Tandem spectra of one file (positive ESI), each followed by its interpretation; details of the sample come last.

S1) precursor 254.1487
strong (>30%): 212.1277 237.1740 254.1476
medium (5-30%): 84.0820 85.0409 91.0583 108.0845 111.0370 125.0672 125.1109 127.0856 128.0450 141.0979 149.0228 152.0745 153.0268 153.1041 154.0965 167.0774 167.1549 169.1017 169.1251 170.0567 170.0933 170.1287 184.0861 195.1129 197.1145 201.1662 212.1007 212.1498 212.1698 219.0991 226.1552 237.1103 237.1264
Precursor loses C3H6 to 212.1007. Small ions: 167.1549 C10H19N2+. RT 14.0 min.

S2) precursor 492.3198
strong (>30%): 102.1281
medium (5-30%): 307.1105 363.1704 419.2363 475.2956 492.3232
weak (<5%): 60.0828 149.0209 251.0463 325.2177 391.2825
Ranked ion formulas (unconfirmed): C26H48NNaO4P+ 0.74; C30H42N3O3+ 0.26. The first would be C26H48NO4P as [M+Na]+. Assuming C26H48NNaO4P+: assigned ions: 475.2956 C26H45NaO4P+, 363.1704 C18H29NaO4P+, 102.1281 C6H16N+. RT 14.3 min.

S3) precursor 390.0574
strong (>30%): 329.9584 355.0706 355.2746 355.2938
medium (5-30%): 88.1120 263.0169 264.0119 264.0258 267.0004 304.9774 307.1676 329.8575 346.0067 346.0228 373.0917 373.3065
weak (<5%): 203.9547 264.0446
Likely siloxane background ion. This scan alone may not settle the call. RT 15.9 min.

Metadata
Sample origin: Homo sapiens
Sample metadata: material: plasma
Data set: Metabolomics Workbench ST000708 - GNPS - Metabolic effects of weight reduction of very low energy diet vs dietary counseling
